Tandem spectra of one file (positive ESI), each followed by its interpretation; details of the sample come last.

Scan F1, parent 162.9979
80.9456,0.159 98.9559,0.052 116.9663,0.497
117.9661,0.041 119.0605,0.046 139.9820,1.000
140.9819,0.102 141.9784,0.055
Likely inorganic or metal-containing ion. Confidence 0.80. RT 1.8 min.

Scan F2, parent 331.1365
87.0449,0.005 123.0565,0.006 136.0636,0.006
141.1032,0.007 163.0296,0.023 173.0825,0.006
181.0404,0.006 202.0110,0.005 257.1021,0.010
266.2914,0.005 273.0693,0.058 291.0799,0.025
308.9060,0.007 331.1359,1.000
Tentative composition C13H24NaO8+. This ion alone may not settle the call. RT 1.8 min.

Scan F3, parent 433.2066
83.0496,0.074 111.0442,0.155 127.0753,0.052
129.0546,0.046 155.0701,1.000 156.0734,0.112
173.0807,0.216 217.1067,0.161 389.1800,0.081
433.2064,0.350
Tentatively 1,4,7,14,17,20-hexaoxacyclohexacosane-8,13,21,26-tetrone, O=C1CCCCC(=O)OCCOCCOC(=O)CCCCC(=O)OCCOCCO1 (C20H32O10, [M+H]+). Likely class: Carboxylic acids and derivatives. Confidence 0.67. RT 1.8 min.
Candidates for C20H32O10 [M+H]+, with the chance of each: 1,4,7,14,17,20-hexaoxacyclohexacosane-8,13,21,26-tetrone, O=C1CCCCC(=O)OCCOCCOC(=O)CCCCC(=O)OCCOCCO1 (67%); none of these (33%)
Peak assignments: 433.2064: precursor; 389.1800: C18H29O9+; 217.1067: C10H17O5+; 129.0546: C6H9O3+; 127.0753: C7H11O2+; 111.0442: C6H7O2+; 83.0496: C5H7O+

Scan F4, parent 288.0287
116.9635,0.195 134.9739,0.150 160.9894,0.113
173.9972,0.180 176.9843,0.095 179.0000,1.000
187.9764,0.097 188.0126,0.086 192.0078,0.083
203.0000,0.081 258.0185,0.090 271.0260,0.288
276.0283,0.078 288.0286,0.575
Probably not a sample metabolite as such: iron adduct ion, FeC10H16O6+. Confidence 0.79. RT 1.8 min.

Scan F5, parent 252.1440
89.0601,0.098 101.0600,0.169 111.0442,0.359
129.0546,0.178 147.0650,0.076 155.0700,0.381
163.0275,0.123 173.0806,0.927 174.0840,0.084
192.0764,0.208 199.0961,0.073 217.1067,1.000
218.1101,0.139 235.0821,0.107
Tentatively 6-[2-(2-hydroxyethoxy)ethoxy]-6-oxohexanoic acid, O=C(O)CCCCC(=O)OCCOCCO or a related isomer (C10H18O6, [M+NH4]+). Confidence 0.52. RT 1.9 min.
Candidates for C10H18O6 [M+NH4]+, with the chance of each: 6-[2-(2-hydroxyethoxy)ethoxy]-6-oxohexanoic acid, O=C(O)CCCCC(=O)OCCOCCO (41%); bis(2-hydroxyethyl) hexanedioate, O=C(CCCCC(=O)OCCO)OCCO (22%); bis(2-hydroxyethyl) 3-methylpentanedioate, CC(CC(=O)OCCO)CC(=O)OCCO (4%); none of these (33%)
Peak assignments: 217.1067: C10H17O5+; 199.0961: C10H15O4+; 147.0650: C6H11O4+; 129.0546: C6H9O3+; 111.0442: C6H7O2+; 101.0600: C5H9O2+; 89.0601: C4H9O2+

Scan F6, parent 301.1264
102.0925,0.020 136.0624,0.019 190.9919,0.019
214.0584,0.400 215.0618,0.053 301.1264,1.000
C13H18N4NaO3+; most likely C13H18N4O3 as [M+Na]+. No structure assigned. This ion alone may not settle the call. Confidence 0.72. RT 1.9 min.
Peak assignments: 301.1264: precursor; 214.0584: C9H9N3NaO2+; 102.0925: C5H12NO+

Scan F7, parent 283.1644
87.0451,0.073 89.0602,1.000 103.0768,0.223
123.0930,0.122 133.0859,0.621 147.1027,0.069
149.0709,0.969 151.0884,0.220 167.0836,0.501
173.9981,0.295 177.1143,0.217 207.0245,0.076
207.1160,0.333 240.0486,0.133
C14H23N2O4+; most likely C14H22N2O4 as [M+H]+. No structure assigned. A better scan would help confirm this. Confidence 0.88. RT 1.9 min.
Peak assignments: 149.0709: C8H9N2O+; 147.1027: C7H15O3+; 87.0451: C4H7O2+

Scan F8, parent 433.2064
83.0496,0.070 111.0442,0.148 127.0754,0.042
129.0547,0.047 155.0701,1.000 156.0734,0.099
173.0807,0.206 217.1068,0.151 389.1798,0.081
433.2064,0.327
Tentatively 1,4,7,14,17,20-hexaoxacyclohexacosane-8,13,21,26-tetrone, O=C1CCCCC(=O)OCCOCCOC(=O)CCCCC(=O)OCCOCCO1 (C20H32O10, [M+H]+). Likely class: Carboxylic acids and derivatives. Confidence 0.67. RT 1.9 min.
Candidates for C20H32O10 [M+H]+, with the chance of each: 1,4,7,14,17,20-hexaoxacyclohexacosane-8,13,21,26-tetrone, O=C1CCCCC(=O)OCCOCCOC(=O)CCCCC(=O)OCCOCCO1 (67%); none of these (33%)
Peak assignments: 433.2064: precursor; 389.1798: C18H29O9+; 217.1068: C10H17O5+; 129.0547: C6H9O3+; 127.0754: C7H11O2+; 111.0442: C6H7O2+; 83.0496: C5H7O+

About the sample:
Sample origin: Homo sapiens
Mass spectrometer: Q Exactive
Study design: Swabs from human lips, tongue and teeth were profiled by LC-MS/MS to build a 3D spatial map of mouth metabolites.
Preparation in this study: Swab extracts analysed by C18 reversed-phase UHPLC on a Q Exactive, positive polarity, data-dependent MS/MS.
Material: mouth swab
Method: C18 RP-UHPLC, Q Exactive, positive mode
Study: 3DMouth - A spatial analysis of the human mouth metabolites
Keywords: Human, Swab, Mouth, Teeth
MassIVE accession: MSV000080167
